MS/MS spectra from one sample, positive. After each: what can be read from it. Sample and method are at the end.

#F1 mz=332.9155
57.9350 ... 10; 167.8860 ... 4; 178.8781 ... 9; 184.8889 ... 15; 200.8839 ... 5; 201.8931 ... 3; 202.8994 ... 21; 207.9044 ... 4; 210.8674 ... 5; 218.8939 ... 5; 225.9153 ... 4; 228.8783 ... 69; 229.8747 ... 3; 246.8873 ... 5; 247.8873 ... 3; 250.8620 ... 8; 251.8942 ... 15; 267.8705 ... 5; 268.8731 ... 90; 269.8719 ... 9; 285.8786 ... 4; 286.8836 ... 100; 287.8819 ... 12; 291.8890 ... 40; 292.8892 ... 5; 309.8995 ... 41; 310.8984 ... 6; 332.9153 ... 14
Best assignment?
Likely inorganic or metal-containing ion. It comes off at 12.1 min.

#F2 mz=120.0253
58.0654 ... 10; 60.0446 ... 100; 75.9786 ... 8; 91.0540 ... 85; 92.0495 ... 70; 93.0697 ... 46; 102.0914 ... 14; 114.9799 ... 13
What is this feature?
No formula scored well. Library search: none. It comes off at 12.1 min.

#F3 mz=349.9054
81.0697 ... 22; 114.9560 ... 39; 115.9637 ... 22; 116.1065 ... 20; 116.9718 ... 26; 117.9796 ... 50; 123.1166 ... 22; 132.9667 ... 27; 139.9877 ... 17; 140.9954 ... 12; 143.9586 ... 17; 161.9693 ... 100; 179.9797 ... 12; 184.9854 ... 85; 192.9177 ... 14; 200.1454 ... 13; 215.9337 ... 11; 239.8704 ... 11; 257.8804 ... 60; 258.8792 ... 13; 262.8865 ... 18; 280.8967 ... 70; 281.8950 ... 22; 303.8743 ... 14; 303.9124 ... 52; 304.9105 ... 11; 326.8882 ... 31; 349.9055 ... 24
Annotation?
Likely inorganic or metal-containing ion. It comes off at 12.2 min.

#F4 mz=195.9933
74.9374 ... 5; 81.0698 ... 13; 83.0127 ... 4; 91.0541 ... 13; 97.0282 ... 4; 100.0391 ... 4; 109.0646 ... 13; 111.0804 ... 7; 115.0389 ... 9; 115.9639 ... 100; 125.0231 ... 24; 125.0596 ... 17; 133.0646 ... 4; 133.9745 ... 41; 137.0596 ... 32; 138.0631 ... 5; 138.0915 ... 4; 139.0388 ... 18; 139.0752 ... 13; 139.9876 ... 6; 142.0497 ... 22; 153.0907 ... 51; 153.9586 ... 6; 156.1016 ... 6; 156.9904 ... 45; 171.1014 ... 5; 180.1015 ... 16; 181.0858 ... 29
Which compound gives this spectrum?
Likely inorganic or metal-containing ion. This scan alone may not settle the call. It comes off at 12.2 min.

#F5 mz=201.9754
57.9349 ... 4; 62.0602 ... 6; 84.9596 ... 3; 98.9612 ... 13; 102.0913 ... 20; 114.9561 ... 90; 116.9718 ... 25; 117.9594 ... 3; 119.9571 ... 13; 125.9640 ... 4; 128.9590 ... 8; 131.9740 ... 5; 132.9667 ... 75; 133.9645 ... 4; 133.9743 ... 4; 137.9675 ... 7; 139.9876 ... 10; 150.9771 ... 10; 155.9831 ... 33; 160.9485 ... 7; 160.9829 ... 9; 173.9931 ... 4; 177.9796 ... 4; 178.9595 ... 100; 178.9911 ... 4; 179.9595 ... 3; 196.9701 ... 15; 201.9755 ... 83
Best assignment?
Likely inorganic or metal-containing ion. It comes off at 12.2 min.

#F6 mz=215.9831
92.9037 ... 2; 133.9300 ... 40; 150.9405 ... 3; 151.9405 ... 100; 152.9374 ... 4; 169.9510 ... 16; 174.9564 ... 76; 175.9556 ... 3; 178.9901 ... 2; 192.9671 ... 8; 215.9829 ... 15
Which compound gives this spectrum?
Likely inorganic or metal-containing ion. It comes off at 12.2 min.

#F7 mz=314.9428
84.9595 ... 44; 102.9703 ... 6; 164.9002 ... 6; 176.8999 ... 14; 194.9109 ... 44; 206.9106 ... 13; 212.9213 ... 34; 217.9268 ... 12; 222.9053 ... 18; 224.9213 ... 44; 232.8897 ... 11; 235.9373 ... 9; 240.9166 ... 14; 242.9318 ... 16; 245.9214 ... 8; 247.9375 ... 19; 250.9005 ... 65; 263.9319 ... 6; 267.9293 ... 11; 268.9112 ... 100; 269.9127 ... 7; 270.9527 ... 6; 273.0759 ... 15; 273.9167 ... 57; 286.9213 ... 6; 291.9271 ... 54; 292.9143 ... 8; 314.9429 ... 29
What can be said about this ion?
Likely inorganic or metal-containing ion. It comes off at 12.2 min.

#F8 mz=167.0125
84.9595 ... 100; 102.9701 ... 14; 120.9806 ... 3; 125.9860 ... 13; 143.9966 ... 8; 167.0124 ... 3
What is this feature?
Likely inorganic or metal-containing ion. It comes off at 12.2 min.

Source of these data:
Species: Alternaria
Instrument: Q Exactive
Sample: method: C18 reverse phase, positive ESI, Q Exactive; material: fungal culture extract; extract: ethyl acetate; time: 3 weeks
Project: Chemical and Genetic Fungal Diversity
Repository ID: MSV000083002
